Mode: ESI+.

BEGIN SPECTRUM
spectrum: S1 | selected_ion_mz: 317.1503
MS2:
299.1380 = 999 (C17H19N2O3+ (H2O lost))
300.1332 = 243
149.0588 = 197 (C9H9O2+)
211.1261 = 90
212.1272 = 90 (C11H18NO3+)
224.1018 = 90
213.0962 = 83
226.1157 = 77
287.1403 = 76 (C16H19N2O3+ (CH2O lost))
195.0731 = 73
225.1020 = 70 (C14H13N2O+ (C3H8O3 lost))
284.1198 = 55
157.0878 = 53
229.8188 = 52
END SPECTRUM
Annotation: Likely formula C17H20N2O4 ([M+H]+, ion C17H21N2O4+). Estimated probability 0.82. Retention 3.7 min.

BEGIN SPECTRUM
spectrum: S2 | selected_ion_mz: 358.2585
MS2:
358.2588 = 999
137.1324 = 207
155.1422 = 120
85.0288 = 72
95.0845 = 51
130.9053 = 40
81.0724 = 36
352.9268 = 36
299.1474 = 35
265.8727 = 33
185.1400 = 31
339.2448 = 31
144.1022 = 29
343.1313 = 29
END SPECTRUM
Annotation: Ion formula probably C19H36NO5+. Retention 4.1 min.

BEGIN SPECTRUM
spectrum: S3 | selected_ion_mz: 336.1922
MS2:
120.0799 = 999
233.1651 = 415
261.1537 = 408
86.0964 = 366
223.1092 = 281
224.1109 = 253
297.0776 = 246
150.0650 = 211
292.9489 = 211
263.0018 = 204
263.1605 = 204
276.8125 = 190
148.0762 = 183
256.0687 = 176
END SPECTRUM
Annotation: Ion formula probably C17H26N3O4+. Some main peaks are unassigned, so the spectrum may be mixed. Retention 2.8 min.

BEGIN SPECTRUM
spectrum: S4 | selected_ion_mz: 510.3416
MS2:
456.3119 = 999 (C28H42NO4+ (3 H2O lost))
474.3201 = 653 (C28H44NO5+ (2 H2O lost))
492.3292 = 535 (C28H46NO6+ (H2O lost))
457.3114 = 338
475.3262 = 222
209.1350 = 220
510.3439 = 214 (precursor)
338.2556 = 208 (C16H36NO6+)
337.2571 = 205 (C17H37O6+)
319.2429 = 199
202.1087 = 142 (C9H16NO4+)
213.1665 = 138
432.3330 = 116
458.3174 = 112
END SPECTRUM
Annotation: [M+H]+ of C28H47NO7; probably Thr-CA, CC(O)C(NC(=O)CCC(C)C1CCC2C3C(O)CC4CC(O)CCC4(C)C3CC(O)C12C)C(=O)O or a near isomer. Class: Steroids and steroid derivatives. Estimated probability 0.85. Retention 4.1 min.

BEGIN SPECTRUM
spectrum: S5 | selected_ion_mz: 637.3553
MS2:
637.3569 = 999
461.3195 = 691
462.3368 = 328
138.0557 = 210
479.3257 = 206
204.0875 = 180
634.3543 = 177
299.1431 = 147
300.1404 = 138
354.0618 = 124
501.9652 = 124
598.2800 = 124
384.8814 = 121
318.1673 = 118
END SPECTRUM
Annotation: Ion formula probably C32H54NaO11+. This scan alone may not settle the call. Retention 4.1 min.

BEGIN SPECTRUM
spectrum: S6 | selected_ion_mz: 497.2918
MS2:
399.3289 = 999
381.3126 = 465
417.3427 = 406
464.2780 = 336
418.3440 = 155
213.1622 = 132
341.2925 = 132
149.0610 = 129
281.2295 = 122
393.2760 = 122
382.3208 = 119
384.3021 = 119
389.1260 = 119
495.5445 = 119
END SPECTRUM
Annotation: Composition C27H45O6S+; not identified further. This scan alone may not settle the call. Retention 4.1 min.

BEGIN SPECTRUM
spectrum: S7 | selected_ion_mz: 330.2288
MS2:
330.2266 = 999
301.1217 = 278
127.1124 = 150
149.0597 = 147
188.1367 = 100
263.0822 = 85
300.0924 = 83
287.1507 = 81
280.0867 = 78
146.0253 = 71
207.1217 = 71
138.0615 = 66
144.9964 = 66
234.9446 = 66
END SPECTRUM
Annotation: Ion formula probably C17H32NO5+. This scan alone may not settle the call. Retention 3.3 min.

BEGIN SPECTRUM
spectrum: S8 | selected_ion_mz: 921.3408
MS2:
583.2527 = 999
921.3353 = 673 (precursor)
297.1227 = 364
745.3096 = 215
584.2604 = 141
759.2811 = 105 (C36H48NaO16+)
354.9001 = 68
745.2682 = 66
741.2789 = 63
585.2679 = 62
298.1223 = 59
651.8284 = 57
760.3209 = 57
727.2930 = 50
END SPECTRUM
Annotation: Ion formula probably C42H58NaO21+. This scan alone may not settle the call. Estimated probability 0.75. Retention 3.9 min.

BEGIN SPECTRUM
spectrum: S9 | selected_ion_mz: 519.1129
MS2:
271.0597 = 999 (C15H11O5+)
519.1115 = 182 (precursor)
272.0651 = 154
177.0533 = 39
273.0687 = 37
END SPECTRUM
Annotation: Composition C24H23O13+; not identified further. This scan alone may not settle the call. Estimated probability 0.98. Retention 3.1 min.

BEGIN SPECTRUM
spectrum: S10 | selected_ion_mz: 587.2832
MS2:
343.1656 = 999 (C19H23N2O4+)
344.1715 = 166
343.1336 = 138 (C23H19O3+)
464.2148 = 127 (C26H30N3O5+)
211.1197 = 114 (C9H15N4O2+)
278.1046 = 101
305.2705 = 101
204.1028 = 93 (C12H14NO2+)
240.9980 = 93
422.1219 = 88
544.3301 = 88
121.0644 = 86 (C8H9O+)
164.0669 = 86 (C4H10N3O4+)
567.2567 = 86
END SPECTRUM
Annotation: Likely formula C33H38N4O6 ([M+H]+, ion C33H39N4O6+). Class: Tetrapyrroles and derivatives. This scan alone may not settle the call. Estimated probability 0.88. Retention 3.6 min.
Candidates for C33H38N4O6 [M+H]+, with the chance of each: C=CC1=C(C)C(Cc2[nH]c(C=C3N=C(CC4NC(=O)C(C)=C4C=C)C(C)=C3CCC(=O)O)c(CCC(=O)O)c2C)NC1=O (in silico), p=0.11 | other, p=0.89

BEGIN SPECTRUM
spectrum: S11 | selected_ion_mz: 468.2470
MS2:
468.2488 = 999 (precursor)
177.0573 = 495
292.2062 = 345 (C21H26N+)
322.2160 = 345 (C22H28NO+)
204.0969 = 304 (C7H14N3O4+)
147.0447 = 287 (C9H7O2+)
145.0266 = 241
293.1984 = 145
329.1481 = 110 (C18H21N2O4+)
305.1892 = 101 (C22H25O+)
140.0686 = 99
448.4571 = 96
159.0098 = 93
271.1309 = 88
END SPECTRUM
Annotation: Likely formula C26H33N3O5 ([M+H]+, ion C26H34N3O5+). Estimated probability 0.75. Retention 2.8 min.
Candidates for C26H33N3O5 [M+H]+, with the chance of each: COc1cc(C=CC(=O)NCCCCNCCCNC(=O)C=Cc2ccc(O)cc2)ccc1O, p=0.20 | COc1cc(C=CC(=O)N(CCCN)CCCCNC(=O)C=Cc2ccc(O)cc2)ccc1O, p=0.08 | COc1cc(C=CC(=O)N(CCCCN)CCCNC(=O)C=Cc2ccc(O)cc2)ccc1O, p=0.07 | COc1cc(C=CC(=O)NCCCCNCCCNC(=O)C=Cc2cccc(O)c2)ccc1O (in silico), p=0.05 | COc1cc(C=CC(=O)NCCCCN(CCCN)C(=O)C=Cc2ccc(O)cc2)ccc1O, p=0.04 | other, p=0.56

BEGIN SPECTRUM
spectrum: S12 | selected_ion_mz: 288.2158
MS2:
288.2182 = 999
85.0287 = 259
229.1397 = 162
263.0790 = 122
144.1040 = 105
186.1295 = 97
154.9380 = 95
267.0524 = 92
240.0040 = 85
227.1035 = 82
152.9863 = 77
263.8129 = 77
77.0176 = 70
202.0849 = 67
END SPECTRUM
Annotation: Composition C15H30NO4+; not identified further. This scan alone may not settle the call. Retention 3.6 min.

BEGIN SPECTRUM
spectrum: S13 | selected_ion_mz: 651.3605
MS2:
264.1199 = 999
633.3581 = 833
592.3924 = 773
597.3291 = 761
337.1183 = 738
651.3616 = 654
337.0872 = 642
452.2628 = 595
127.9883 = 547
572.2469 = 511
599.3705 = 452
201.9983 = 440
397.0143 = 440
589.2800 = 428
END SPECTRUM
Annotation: Composition C32H51N4O10+; not identified further. This scan alone may not settle the call. Retention 3.2 min.

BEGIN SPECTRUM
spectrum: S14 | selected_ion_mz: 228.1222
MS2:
182.1177 = 999 (C10H16NO2+ (CH2O2 lost))
183.1151 = 124
126.0538 = 115 (C6H8NO2+)
131.0525 = 79
157.9857 = 73
145.9307 = 70
117.9970 = 60
127.0637 = 60
169.0436 = 53
117.1408 = 49
117.9362 = 47
189.1154 = 47
215.0169 = 47
146.0925 = 45
END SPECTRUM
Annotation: Ion formula probably C11H18NO4+. Class: Carboxylic acids and derivatives. Estimated probability 0.59. Retention 3.0 min.

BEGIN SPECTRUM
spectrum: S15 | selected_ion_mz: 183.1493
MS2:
156.1376 = 999 (C9H18NO+ (HCN lost))
183.1494 = 431 (precursor)
161.0987 = 206
159.9709 = 188
85.0602 = 84
178.9757 = 82
124.0615 = 77
97.9934 = 67
154.0862 = 62
155.9720 = 57
176.9786 = 57
177.9740 = 57
131.9588 = 55
115.9805 = 52
END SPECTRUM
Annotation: Likely formula C10H18N2O ([M+H]+, ion C10H19N2O+). This scan alone may not settle the call. Estimated probability 0.83. Retention 3.0 min.

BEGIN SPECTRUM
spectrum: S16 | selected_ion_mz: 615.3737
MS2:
385.3112 = 999 (C26H41O2+)
403.3199 = 681 (C26H43O3+)
204.0864 = 307
421.3350 = 263
386.3111 = 243
404.3264 = 149
579.3553 = 143 (C32H51O9+ (2 H2O lost))
367.2995 = 123
439.3445 = 106 (C26H47O5+)
129.0894 = 88
589.2718 = 79
561.3522 = 76
422.3361 = 71
186.0756 = 65
END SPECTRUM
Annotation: Likely formula C32H54O11 ([M+H]+, ion C32H55O11+). Class: Steroids and steroid derivatives. Estimated probability 0.79. Retention 4.1 min.

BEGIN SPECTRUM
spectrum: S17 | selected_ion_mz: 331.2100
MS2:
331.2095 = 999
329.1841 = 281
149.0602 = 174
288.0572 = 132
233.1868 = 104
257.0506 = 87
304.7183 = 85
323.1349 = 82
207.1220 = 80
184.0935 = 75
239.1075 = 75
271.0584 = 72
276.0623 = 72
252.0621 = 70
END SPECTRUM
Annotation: Unassigned. Retention 3.1 min.

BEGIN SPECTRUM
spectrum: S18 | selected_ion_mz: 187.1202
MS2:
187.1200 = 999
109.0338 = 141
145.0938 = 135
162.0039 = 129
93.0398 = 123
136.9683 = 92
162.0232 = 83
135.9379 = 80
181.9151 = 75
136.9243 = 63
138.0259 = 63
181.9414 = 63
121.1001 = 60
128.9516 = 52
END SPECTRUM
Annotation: Composition C10H16N2Na+; not identified further. This ion alone may not settle the call. Retention 4.1 min.

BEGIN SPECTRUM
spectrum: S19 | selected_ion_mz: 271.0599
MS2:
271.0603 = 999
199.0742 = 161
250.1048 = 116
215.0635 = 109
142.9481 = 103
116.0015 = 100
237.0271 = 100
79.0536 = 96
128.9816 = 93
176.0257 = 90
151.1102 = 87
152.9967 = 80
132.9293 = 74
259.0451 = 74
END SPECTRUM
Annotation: Ion formula probably C15H11O5+. This scan alone may not settle the call. Retention 3.8 min.

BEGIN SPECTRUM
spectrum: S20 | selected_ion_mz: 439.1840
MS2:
292.2049 = 999 (C21H26N+)
147.0452 = 895 (C9H7O2+)
201.0544 = 734 (C12H9O3+)
204.1049 = 708
439.1866 = 552 (precursor)
119.0498 = 539 (C8H7O+)
437.1472 = 282
256.0594 = 265 (C14H10NO4+)
379.9679 = 265
221.1208 = 235
422.1492 = 213
293.2116 = 204
423.1556 = 200 (C23H23N2O6+ (CH4 lost))
275.1741 = 169 (C16H23N2O2+)
END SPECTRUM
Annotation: Ion formula probably C24H27N2O6+. This scan alone may not settle the call. Estimated probability 0.67. Retention 2.7 min.

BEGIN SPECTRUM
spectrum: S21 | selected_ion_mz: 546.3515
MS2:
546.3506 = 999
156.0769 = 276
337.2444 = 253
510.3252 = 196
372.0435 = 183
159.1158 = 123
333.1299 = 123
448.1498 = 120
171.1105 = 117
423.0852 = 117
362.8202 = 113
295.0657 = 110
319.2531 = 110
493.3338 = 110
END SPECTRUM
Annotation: Ion formula probably C30H48N3O6+. This scan alone may not settle the call. Retention 3.7 min.

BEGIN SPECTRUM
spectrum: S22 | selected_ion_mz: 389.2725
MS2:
371.2578 = 999 (C24H35O3+ (H2O lost))
353.2501 = 664 (C24H33O2+ (2 H2O lost))
387.2346 = 647
354.2490 = 315
335.2371 = 264 (C24H31O+ (3 H2O lost))
372.2595 = 252
199.1496 = 199 (C15H19+)
183.1165 = 138 (C14H15+)
237.1617 = 128
158.1062 = 126
159.1156 = 126
197.1279 = 111
299.1967 = 108
303.1923 = 106
END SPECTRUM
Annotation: Likely formula C24H36O4 ([M+H]+, ion C24H37O4+). This scan alone may not settle the call. Estimated probability 0.79. Retention 3.6 min.
Candidates for C24H36O4 [M+H]+, with the chance of each: 3,12-Diketocholanic acid, CC(CCC(=O)O)C1CCC2C3CCC4CC(=O)CCC4(C)C3CC(=O)C12C, p=0.12 | 3beta-Hydroxy-11-oxo-5beta-chol-8-en-24-oic Acid, CC(CCC(=O)O)C1CCC2C3=C(C(=O)CC21C)C1(C)CCC(O)CC1CC3, p=0.08 | 3alpha-Hydroxy-15-oxo-5beta-chol-8-en-24-oic Acid, CC(CCC(=O)O)C1CC(=O)C2C3=C(CCC21C)C1(C)CCC(O)CC1CC3, p=0.07 | 3beta-Hydroxy-7-oxochol-5-en-24-oic Acid, CC(CCC(=O)O)C1CCC2C3C(=O)C=C4CC(O)CCC4(C)C3CCC12C, p=0.05 | other, p=0.68

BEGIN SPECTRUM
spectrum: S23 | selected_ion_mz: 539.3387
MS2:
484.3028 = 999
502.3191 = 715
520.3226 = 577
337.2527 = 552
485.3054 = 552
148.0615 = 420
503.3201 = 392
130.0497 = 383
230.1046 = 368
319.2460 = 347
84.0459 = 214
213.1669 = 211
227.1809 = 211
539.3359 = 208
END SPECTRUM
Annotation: Precursor loses 2 H2O to 503.3201, 3 H2O to 485.3054. Low-mass fragments fit 130.0497 C5H8NO3+. Retention 4.1 min.

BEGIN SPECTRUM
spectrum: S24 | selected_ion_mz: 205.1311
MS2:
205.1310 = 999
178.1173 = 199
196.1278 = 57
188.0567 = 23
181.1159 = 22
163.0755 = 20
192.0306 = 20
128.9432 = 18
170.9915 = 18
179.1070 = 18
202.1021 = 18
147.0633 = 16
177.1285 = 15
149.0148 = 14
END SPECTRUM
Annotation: Composition C10H18N2NaO+; not identified further. This scan alone may not settle the call. Retention 3.0 min.

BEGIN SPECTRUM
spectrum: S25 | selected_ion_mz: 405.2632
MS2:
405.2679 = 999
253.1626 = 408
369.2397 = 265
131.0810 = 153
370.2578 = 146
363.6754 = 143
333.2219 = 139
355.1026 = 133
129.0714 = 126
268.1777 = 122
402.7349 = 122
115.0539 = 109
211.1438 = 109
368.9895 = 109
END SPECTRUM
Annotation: Precursor loses 2 H2O to 369.2397. Low-mass fragments fit 131.0810 C5H11N2O2+, 115.0539 C9H7+. Retention 4.1 min.

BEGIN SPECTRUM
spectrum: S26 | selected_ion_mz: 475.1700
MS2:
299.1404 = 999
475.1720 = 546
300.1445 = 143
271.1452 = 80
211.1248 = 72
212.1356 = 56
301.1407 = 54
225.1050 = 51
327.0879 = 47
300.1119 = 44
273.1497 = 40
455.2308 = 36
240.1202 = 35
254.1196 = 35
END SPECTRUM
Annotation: No annotation. Retention 3.4 min.

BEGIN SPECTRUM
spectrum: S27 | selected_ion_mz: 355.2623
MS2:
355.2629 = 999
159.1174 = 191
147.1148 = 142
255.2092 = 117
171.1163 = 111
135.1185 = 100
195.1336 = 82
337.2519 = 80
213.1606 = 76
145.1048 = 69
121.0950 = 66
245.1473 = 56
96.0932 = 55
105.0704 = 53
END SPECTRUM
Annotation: Ion formula probably C24H35O2+. Retention 4.0 min.

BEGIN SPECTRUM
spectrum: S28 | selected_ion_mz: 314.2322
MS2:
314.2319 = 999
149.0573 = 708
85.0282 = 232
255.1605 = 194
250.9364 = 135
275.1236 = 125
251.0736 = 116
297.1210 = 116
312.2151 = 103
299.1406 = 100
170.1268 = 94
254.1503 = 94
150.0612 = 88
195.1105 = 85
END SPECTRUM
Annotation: Composition C17H32NO4+; not identified further. This scan alone may not settle the call. Retention 4.0 min.

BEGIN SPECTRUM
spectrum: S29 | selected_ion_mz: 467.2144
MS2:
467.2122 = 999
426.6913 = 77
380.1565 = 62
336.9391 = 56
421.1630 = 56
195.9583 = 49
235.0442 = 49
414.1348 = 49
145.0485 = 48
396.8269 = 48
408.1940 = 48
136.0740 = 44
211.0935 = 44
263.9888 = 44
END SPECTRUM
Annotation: Ion formula probably C24H32N2NaO6+. This ion alone may not settle the call. Retention 3.1 min.

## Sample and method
Organism: Homo sapiens
Instrument: impact
Study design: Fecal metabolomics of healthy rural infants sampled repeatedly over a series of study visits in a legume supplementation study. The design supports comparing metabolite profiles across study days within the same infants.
Clinical group: healthy
Time: day 0
Method: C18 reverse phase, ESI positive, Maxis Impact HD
Extract: ethanol-water (9:1)
Material: feces
Dataset: Malawi Legume Study
MassIVE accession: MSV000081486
